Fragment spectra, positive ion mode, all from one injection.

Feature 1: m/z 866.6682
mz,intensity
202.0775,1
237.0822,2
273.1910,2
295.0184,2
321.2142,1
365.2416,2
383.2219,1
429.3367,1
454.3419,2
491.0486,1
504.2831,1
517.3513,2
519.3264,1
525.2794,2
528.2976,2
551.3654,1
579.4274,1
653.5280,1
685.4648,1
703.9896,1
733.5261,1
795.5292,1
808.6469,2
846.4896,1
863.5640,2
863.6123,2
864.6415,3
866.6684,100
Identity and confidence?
Composition C48H93NNaO10+; not identified further. Another ion of the same compound would help confirm this. RT = 11.5 min

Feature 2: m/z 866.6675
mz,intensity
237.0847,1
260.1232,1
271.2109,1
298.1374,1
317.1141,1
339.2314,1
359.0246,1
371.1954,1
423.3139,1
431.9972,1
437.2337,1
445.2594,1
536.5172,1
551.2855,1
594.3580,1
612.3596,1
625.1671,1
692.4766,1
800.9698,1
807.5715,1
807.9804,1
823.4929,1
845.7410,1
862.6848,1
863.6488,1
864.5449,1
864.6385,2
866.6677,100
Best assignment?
Tentative composition C48H93NNaO10+. Another ion of the same compound would help confirm this. RT = 11.5 min

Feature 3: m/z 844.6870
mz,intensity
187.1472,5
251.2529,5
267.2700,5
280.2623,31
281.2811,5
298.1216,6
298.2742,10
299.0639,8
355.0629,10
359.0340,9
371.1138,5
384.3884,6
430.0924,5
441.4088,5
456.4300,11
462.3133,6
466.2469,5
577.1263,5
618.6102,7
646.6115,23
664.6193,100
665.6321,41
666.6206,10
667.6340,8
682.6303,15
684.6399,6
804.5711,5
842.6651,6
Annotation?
Main product ions: 646.6115 C42H80NO3+, 280.2623 C18H34NO+. Composition C48H94NO10+; not identified further. RT = 11.5 min

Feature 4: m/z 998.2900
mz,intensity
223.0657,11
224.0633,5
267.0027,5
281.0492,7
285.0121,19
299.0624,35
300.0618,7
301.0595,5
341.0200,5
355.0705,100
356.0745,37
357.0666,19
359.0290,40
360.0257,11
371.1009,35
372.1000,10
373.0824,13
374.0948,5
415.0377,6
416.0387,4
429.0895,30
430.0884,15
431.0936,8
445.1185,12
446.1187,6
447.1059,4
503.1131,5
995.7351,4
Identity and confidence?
Reads as siloxane background ion. RT = 11.5 min

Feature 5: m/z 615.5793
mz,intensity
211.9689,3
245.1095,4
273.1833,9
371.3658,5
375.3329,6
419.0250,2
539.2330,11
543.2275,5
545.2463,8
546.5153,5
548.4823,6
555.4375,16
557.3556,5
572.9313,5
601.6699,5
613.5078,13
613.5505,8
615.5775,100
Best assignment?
Composition C38H76N2NaO2+; not identified further. Another ion of the same compound would help confirm this. RT = 11.6 min

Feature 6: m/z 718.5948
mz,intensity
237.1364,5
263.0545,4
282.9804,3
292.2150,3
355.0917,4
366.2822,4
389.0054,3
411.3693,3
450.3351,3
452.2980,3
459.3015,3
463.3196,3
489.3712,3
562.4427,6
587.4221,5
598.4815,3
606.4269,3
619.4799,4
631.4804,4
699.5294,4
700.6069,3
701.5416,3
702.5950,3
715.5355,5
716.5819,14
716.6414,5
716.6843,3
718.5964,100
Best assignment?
Tentative composition C42H81NNaO6+. Another ion of the same compound would help confirm this. RT = 11.7 min

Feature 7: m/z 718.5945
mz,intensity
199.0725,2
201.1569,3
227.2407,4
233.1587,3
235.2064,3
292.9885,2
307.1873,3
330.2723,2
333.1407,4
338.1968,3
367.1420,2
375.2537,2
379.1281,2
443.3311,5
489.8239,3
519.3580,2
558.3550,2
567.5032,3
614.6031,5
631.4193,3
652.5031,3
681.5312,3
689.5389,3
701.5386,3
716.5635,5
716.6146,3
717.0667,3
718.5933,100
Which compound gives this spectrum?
Tentative composition C42H81NNaO6+. Another ion of the same compound would help confirm this. RT = 11.7 min

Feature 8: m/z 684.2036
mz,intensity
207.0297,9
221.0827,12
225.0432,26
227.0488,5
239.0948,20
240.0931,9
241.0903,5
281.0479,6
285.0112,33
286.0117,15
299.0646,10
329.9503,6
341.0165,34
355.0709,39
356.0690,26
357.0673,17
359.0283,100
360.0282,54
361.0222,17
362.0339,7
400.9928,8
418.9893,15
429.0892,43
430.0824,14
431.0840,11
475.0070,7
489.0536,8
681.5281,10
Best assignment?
Reads as siloxane background ion. RT = 11.8 min

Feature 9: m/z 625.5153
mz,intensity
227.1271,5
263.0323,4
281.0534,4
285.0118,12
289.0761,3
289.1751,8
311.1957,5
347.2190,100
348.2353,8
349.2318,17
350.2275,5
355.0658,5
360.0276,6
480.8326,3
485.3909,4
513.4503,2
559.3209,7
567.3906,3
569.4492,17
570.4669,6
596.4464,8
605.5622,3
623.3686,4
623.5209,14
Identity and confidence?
Ranked ion formulas (unconfirmed): C36H69N2O6+, score 0.17. RT = 11.9 min

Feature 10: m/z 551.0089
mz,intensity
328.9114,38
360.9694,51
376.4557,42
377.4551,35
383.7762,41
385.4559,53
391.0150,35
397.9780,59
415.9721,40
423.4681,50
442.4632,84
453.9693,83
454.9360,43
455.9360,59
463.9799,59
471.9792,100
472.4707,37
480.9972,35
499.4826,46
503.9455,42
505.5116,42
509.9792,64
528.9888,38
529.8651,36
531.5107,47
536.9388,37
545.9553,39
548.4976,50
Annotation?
Reads as inorganic or metal-containing ion. RT = 12.2 min

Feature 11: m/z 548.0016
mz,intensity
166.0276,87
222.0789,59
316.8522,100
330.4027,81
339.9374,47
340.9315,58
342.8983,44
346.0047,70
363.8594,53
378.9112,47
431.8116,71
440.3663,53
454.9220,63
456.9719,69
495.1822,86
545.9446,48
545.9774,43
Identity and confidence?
Reads as inorganic or metal-containing ion. RT = 12.7 min

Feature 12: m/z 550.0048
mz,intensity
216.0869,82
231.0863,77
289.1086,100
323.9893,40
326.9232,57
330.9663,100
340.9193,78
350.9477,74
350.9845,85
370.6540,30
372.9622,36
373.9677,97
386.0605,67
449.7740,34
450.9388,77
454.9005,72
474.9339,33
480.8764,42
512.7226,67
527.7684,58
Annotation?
Reads as inorganic or metal-containing ion. RT = 13.5 min

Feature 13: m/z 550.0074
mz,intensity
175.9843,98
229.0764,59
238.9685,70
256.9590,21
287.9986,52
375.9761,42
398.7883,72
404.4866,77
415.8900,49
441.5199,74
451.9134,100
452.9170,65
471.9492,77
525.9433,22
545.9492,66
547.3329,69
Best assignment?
Reads as inorganic or metal-containing ion. RT = 13.6 min

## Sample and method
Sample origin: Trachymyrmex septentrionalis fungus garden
Mass spectrometer: maXis
Material: fungus garden
Method: C18 reversed phase, ESI, maXis Q-TOF
Extract: dichloromethane/methanol
Dataset: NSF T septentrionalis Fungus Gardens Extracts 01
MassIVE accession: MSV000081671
